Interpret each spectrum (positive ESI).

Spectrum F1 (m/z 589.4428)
{"MZ": [115.1112, 117.0909, 171.1395, 173.1544, 175.1310, 199.1716, 200.1736, 227.2013, 228.2063, 255.2326], "intensity": [10, 28, 12, 15, 18, 76, 6, 100, 10, 21], "label": ["C7H15O+", "C6H13O2+", "", "", "", "", "", "C14H27O2+", "", "C16H31O2+"]}
Annotation: Ion formula probably C36H61O6+. This scan alone may not settle the call. RT 8.7 min.

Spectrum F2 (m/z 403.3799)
{"MZ": [85.1016, 89.0594, 107.0698, 107.0876, 133.0845, 151.0968, 166.1303, 199.1716, 261.1676, 403.3770], "intensity": [18, 34, 15, 11, 59, 100, 9, 10, 13, 29], "label": ["C6H13+", "", "C4H11O3+", "", "", "C6H15O4+", "", "", "", "precursor"]}
Annotation: Ion C24H51O4+, likely [M+H]+ of C24H50O4; structure open. This scan alone may not settle the call. RT 8.6 min.
Ranked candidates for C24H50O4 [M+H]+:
- 2-[2-(2-octadecoxyethoxy)ethoxy]ethanol, CCCCCCCCCCCCCCCCCCOCCOCCOCCO 0.35
- other 0.65

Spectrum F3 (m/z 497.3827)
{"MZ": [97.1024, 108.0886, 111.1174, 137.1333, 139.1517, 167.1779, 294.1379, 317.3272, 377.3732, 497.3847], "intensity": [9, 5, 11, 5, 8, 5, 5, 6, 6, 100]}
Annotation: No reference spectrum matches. Formula: undetermined. Small ions: 111.1174 C8H15+. RT 8.6 min.

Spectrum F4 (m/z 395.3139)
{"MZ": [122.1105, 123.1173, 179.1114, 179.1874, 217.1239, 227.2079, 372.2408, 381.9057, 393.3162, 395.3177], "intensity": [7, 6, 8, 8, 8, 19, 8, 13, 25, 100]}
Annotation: Ion formula probably C24H43O4+. This scan alone may not settle the call. RT 8.3 min.

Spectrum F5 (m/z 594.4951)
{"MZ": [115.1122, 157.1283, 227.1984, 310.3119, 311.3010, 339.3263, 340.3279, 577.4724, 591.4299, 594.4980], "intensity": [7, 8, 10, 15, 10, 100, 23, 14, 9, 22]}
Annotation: Ion formula probably C32H68NO8+. Another ion of the same compound would help confirm this. Some main peaks are unassigned, so the spectrum may be mixed. RT 8.7 min.

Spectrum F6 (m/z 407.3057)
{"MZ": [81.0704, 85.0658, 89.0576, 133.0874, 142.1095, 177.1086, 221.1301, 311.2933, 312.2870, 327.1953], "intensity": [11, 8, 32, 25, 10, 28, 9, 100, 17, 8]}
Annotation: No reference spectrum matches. Formula: undetermined. Small ions: 81.0704 C6H9+. RT 8.0 min.

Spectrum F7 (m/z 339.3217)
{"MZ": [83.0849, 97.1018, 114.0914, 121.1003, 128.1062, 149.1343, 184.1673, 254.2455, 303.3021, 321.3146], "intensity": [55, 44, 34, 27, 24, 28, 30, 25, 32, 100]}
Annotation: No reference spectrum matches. Formula: undetermined. Small ions: 121.1003 C9H13+, 114.0914 C6H12NO+, 97.1018 C7H13+, 83.0849 C6H11+. RT 8.4 min.

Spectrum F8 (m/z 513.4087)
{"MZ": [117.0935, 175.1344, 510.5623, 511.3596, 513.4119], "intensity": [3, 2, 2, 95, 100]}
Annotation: Ion formula probably C28H58NaO6+. Another ion of the same compound would help confirm this. RT 8.5 min.

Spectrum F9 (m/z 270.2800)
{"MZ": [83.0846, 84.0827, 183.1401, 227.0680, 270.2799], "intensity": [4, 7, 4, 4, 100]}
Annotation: Ion formula probably C17H36NO+. RT 8.2 min.

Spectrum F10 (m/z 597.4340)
{"MZ": [115.1114, 117.0923, 173.1536, 185.1364, 227.2010, 311.2982, 339.3252, 340.3296, 594.4966, 597.4348], "intensity": [1, 1, 1, 1, 1, 1, 1, 1, 1, 100], "label": ["C7H15O+", "", "C10H21O2+", "", "C14H27O2+", "", "C22H43O2+", "", "", "precursor"]}
Annotation: Ion formula probably C32H62NaO8+. Another ion of the same compound would help confirm this. RT 8.7 min.

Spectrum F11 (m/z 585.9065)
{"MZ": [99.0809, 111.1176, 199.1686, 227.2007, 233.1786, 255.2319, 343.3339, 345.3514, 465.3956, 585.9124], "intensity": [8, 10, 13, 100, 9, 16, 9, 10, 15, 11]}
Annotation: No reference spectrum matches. Formula: undetermined. Small ions: 111.1176 C8H15+, 99.0809 C6H11O+. RT 8.7 min.

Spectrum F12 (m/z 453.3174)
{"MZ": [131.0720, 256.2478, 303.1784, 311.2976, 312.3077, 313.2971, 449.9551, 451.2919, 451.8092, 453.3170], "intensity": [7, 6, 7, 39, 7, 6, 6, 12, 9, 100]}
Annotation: Ion formula probably C24H46NaO6+. This scan alone may not settle the call. RT 8.0 min.

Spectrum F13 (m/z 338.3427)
{"MZ": [81.0700, 83.0860, 95.0867, 97.1018, 114.0922, 121.1025, 128.1063, 303.3033, 321.3152, 338.3423], "intensity": [3, 8, 4, 5, 3, 4, 4, 7, 14, 100], "label": ["C6H9+", "C6H11+", "", "C7H13+", "", "", "C7H14NO+", "C22H39+ loss of H2O + NH3", "C22H41O+ loss of NH3", "precursor"]}
Annotation: Tentatively the lipid FA 22:1 amide (C22H43NO, [M+H]+). RT 8.4 min.

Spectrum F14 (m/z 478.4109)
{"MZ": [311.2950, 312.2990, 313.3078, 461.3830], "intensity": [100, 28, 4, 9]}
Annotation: Composition C26H56NO6+; not identified further. Some main peaks are unassigned, so the spectrum may be mixed. RT 8.2 min.

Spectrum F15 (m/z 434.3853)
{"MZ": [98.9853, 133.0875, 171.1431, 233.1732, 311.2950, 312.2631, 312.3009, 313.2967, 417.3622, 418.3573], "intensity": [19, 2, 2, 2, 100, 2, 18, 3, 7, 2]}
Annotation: Composition C24H52NO5+; not identified further. Some main peaks are unassigned, so the spectrum may be mixed. RT 8.2 min.

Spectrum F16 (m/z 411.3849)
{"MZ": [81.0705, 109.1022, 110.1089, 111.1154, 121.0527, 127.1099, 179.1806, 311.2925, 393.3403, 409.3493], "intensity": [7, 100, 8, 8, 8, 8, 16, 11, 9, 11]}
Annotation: Composition C26H51O3+; not identified further. This scan alone may not settle the call. RT 8.4 min.

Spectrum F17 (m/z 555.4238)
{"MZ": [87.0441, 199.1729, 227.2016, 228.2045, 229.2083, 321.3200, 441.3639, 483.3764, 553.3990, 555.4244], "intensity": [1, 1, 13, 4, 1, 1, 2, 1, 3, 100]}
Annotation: Composition C30H60NaO7+; not identified further. This scan alone may not settle the call. RT 8.7 min.

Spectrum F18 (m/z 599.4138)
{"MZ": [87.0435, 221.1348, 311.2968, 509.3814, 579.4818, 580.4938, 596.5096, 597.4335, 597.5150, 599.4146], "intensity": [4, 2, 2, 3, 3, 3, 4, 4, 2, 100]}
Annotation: Ion formula probably C33H59O9+. This scan alone may not settle the call. RT 8.5 min.

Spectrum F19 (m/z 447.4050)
{"MZ": [85.1029, 89.0596, 127.1537, 133.0878, 151.1011, 195.1232, 311.2915, 341.3367, 445.2461, 447.4050], "intensity": [16, 79, 13, 21, 12, 90, 44, 20, 21, 100], "label": ["", "", "", "", "", "C8H19O5+", "", "", "", "precursor"]}
Annotation: Ion C26H55O5+, likely [M+H]+ of C26H54O5; structure open. This scan alone may not settle the call. RT 8.6 min.
Ranked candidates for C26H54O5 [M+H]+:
- 2-[2-[2-(2-octadecoxyethoxy)ethoxy]ethoxy]ethanol, CCCCCCCCCCCCCCCCCCOCCOCCOCCOCCO 0.28
- 1-[2-[2-[2-(2-hexoxyethoxy)ethoxy]ethoxy]ethoxy]dodecane, CCCCCCCCCCCCOCCOCCOCCOCCOCCCCCC 0.05
- 1-[2-[2-[2-(2-octoxyethoxy)ethoxy]ethoxy]ethoxy]decane, CCCCCCCCCCOCCOCCOCCOCCOCCCCCCCC 0.04
- 1-[2-[2-[2-(2-pentoxyethoxy)ethoxy]ethoxy]ethoxy]tridecane, CCCCCCCCCCCCCOCCOCCOCCOCCOCCCCC 0.03
- 2-[2-[2-[2-(2-heptylundecoxy)ethoxy]ethoxy]ethoxy]ethanol, CCCCCCCCCC(CCCCCCC)COCCOCCOCCOCCO 0.03
- other 0.57

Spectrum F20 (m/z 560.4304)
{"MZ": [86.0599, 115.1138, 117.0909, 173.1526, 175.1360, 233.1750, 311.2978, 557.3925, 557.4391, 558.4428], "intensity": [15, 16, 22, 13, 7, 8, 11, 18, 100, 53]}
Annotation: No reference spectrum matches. Formula: undetermined. Small ions: 86.0599 C4H8NO+. RT 8.5 min.

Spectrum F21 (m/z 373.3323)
{"MZ": [89.0595, 95.0874, 111.1169, 267.2682, 285.0093, 311.2355, 311.2953, 312.2983, 313.2926], "intensity": [2, 2, 2, 10, 2, 3, 100, 18, 2], "label": ["", "", "", "C18H35O+ loss of C4H10O3", "", "", "C20H39O2+ loss of C2H6O2", "", ""]}
Annotation: Ion C22H45O4+, likely [M+H]+ of C22H44O4; structure open. This scan alone may not settle the call. RT 8.2 min.
Ranked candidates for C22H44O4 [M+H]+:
- 2-(2-hydroxyethoxy)ethyl octadecanoate, CCCCCCCCCCCCCCCCCC(=O)OCCOCCO 0.31
- 2-(2-hydroxyethoxy)ethyl 16-methylheptadecanoate, CC(C)CCCCCCCCCCCCCCC(=O)OCCOCCO 0.05
- 2-(2-hydroxyethoxy)ethyl 2-octyldecanoate, CCCCCCCCC(CCCCCCCC)C(=O)OCCOCCO 0.03
- other 0.61

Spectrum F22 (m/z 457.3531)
{"MZ": [81.0706, 85.0993, 87.0434, 111.1156, 179.1810, 283.2859, 311.2352, 311.2948, 312.2983, 457.3529], "intensity": [9, 5, 7, 4, 5, 7, 6, 37, 27, 100], "label": ["C6H9+", "", "C4H7O2+", "", "", "", "", "C20H39O2+ loss of C6H10O4", "", "precursor"]}
Annotation: Ion formula probably C26H49O6+. This scan alone may not settle the call. RT 8.1 min.

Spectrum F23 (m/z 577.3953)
{"MZ": [116.0697, 117.0871, 199.1684, 227.1681, 227.2012, 228.2048, 311.3001, 339.3188, 574.3625, 575.3732], "intensity": [8, 8, 13, 8, 100, 35, 9, 14, 10, 14], "label": ["", "", "C12H23O2+", "", "C14H27O2+", "", "", "", "", ""]}
Annotation: Ion formula probably C30H57O10+. RT 8.6 min.
Ranked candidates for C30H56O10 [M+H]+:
- CCCCCCCCCCCC(CC(=O)OC(=O)CC(O)CCCCCCC)OC1OC(CO)C(O)C(O)C1O 0.20
- CCCCCCCCCCCC(O)CC(=O)OC(CCCCCCC)CC(=O)OC1OC(CO)C(O)C(O)C1O 0.17
- C=C(C)C(=O)OCCOCCOCCOCCOCCOCCOCCOC(=O)CCCCCCCCCCC 0.09
- CCCCCCCCCCCC(CC(=O)OC(CCCCCCC)CC(=O)O)OC1OC(CO)C(O)C(O)C1O 0.09
- other 0.45

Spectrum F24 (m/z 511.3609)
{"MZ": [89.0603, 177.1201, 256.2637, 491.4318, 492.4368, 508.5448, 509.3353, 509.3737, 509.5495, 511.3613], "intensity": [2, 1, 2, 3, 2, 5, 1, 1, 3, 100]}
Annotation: Ion formula probably C27H52NaO7+. Another ion of the same compound would help confirm this. RT 8.5 min.

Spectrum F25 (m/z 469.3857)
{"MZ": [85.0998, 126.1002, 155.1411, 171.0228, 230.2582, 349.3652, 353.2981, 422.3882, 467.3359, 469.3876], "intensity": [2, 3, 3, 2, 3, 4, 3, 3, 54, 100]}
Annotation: Ion formula probably C26H54NaO5+. Another ion of the same compound would help confirm this. RT 8.6 min.

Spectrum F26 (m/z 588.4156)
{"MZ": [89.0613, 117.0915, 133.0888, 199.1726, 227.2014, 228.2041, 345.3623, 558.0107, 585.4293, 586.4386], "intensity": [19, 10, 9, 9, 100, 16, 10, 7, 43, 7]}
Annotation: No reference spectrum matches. Formula: undetermined. Small ions: 117.0915 C6H13O2+. RT 8.6 min.

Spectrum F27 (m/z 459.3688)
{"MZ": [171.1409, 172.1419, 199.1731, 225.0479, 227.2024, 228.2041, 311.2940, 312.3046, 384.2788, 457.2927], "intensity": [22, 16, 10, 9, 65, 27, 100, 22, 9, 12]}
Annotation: Ion formula probably C26H51O6+. This scan alone may not settle the call. RT 8.5 min.

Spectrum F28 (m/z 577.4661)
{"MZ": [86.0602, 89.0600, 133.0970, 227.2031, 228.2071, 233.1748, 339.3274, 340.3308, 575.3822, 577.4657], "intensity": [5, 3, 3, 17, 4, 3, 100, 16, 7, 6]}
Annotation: Ion formula probably C32H65O8+. This scan alone may not settle the call. RT 8.7 min.

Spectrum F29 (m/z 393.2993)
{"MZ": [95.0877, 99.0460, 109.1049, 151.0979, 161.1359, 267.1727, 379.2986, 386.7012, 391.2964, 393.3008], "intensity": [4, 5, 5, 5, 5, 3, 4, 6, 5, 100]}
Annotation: Ion formula probably C24H41O4+. This scan alone may not settle the call. RT 8.3 min.

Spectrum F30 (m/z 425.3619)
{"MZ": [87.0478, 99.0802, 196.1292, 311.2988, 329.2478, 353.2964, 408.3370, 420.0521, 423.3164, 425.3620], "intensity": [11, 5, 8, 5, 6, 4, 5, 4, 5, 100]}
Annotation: Ion formula probably C26H49O4+. This scan alone may not settle the call. RT 8.6 min.

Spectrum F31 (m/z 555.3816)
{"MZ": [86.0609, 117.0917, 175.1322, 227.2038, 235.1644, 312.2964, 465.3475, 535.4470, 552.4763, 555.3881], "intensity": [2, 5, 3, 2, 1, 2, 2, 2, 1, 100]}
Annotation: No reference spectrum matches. Formula: undetermined. Small ions: 117.0917 C6H13O2+. RT 8.6 min.

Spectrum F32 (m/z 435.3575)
{"MZ": [81.0701, 85.1021, 98.9849, 133.1015, 135.1136, 195.0008, 197.1047, 264.1079, 311.2962, 433.3060], "intensity": [9, 16, 100, 9, 8, 14, 9, 11, 44, 9], "label": ["C6H9+", "", "H4O4P+", "", "", "", "", "", "", ""]}
Annotation: Tentatively Tris(2-ethylhexyl)phosphate, CCCCC(CC)COP(=O)(OCC(CC)CCCC)OCC(CC)CCCC (C24H51O4P, [M+H]+). Likely class: Organic phosphoric acids and derivatives. This scan alone may not settle the call. RT 8.3 min.
Ranked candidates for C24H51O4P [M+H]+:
- Tris(2-ethylhexyl)phosphate, CCCCC(CC)COP(=O)(OCC(CC)CCCC)OCC(CC)CCCC 0.52
- trioctyl phosphate, CCCCCCCCOP(=O)(OCCCCCCCC)OCCCCCCCC 0.06
- other 0.42

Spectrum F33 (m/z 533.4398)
{"MZ": [195.2036, 227.2040, 228.2051, 282.2859, 300.2758, 339.3268, 340.3321, 341.3360, 531.3146, 531.3845], "intensity": [4, 14, 6, 8, 4, 100, 19, 6, 4, 7], "label": ["", "", "", "", "", "C22H43O2+ loss of C8H18O5", "", "", "", ""]}
Annotation: Ion C30H61O7+, likely [M+H]+ of C30H60O7; structure open. This scan alone may not settle the call. RT 8.7 min.
Ranked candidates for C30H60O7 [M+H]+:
- CCCCCCCCCCCCCCCCCCCC(=O)OCCOCCOCCOCCOCCO (in silico) 0.16
- other 0.84

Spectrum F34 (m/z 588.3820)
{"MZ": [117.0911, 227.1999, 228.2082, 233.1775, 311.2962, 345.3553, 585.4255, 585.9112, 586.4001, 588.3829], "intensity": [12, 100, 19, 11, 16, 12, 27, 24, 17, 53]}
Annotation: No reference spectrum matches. Formula: undetermined. Small ions: 117.0911 C6H13O2+. RT 8.6 min.

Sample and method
Source: Homo sapiens
Mass spectrometer: maXis impact HD
Preparation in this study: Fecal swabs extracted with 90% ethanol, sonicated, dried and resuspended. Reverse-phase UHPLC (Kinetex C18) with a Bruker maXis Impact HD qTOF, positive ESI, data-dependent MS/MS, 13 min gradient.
Extract: 90% ethanol-water
Material: stool (fecal swab)
Method: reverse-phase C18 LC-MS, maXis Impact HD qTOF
Dataset: American Gut Phase 1 - Metabolomics
